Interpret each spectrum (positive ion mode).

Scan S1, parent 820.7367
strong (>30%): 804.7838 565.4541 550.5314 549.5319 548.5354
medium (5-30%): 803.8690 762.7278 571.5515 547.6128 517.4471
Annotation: Ion formula C51H98NO6+; adduct and structure open. This scan alone may not settle the call. tR 68.1 min.

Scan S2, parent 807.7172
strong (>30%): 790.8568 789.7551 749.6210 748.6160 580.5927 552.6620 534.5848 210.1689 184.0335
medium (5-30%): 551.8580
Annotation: Ion formula C49H95N2O6+; adduct and structure open. Another ion of the same compound would help confirm this. tR 68.1 min.

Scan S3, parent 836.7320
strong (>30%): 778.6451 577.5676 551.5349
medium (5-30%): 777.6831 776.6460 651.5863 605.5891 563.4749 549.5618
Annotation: Tentative composition C51H98NO7+. This scan alone may not settle the call. tR 68.1 min.

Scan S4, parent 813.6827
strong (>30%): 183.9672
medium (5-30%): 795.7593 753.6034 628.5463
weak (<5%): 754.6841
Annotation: Tentative composition C47H94N2O6P+. This scan alone may not settle the call. tR 68.1 min.

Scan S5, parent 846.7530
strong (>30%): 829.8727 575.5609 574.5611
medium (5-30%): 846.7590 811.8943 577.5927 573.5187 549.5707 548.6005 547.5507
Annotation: Tentative composition C53H100NO6+. This scan alone may not settle the call. tR 68.3 min.

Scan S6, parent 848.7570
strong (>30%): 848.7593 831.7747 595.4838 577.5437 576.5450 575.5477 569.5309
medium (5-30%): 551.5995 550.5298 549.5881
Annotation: Tentative composition C53H100NO6+. The selected precursor is its M+2 isotope peak. tR 68.4 min.

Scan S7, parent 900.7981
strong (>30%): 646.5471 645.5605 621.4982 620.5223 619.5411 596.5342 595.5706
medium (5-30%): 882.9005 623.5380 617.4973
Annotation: Tentative composition C57H106NO6+. tR 68.4 min.

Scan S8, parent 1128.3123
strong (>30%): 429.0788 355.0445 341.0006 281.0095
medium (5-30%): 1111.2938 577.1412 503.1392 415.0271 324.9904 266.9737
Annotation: Reads as siloxane background ion. This scan alone may not settle the call. Confidence 0.93. tR 68.4 min.

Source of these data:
Organism: Mus musculus
MS platform: LTQ Orbitrap Velos Pro
Preparation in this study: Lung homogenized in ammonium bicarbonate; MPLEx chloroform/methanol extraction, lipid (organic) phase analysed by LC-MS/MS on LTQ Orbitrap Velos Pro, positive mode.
Time: 2 days
Method: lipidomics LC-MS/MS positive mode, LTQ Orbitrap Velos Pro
Material: lung
Data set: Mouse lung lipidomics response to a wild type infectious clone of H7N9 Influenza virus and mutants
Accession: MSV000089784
